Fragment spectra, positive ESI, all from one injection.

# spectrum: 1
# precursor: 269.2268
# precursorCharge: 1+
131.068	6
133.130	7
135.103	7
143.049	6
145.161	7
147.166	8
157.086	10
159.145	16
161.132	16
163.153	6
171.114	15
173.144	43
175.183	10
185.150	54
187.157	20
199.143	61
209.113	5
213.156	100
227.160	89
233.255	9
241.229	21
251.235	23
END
Ion formula probably C20H29+. A better scan would help confirm this. Much of the strong signal is not assigned to this ion. It comes off at 6.7 min.

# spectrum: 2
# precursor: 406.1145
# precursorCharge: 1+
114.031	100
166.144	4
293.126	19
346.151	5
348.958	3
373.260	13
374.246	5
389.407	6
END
Ranked ion formulas (unconfirmed): C19H20NO9+ 0.19. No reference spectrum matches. It comes off at 2.5 min.

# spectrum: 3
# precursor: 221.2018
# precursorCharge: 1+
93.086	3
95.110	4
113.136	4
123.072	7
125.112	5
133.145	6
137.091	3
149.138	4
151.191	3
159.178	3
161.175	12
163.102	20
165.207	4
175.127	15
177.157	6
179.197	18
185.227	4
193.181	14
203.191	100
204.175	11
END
Precursor loses NH3 to 204.175, H2O to 203.191. No formula scored well. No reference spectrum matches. It comes off at 1.8 min.

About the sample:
Mass spectrometer: LTQ Velos ETD
This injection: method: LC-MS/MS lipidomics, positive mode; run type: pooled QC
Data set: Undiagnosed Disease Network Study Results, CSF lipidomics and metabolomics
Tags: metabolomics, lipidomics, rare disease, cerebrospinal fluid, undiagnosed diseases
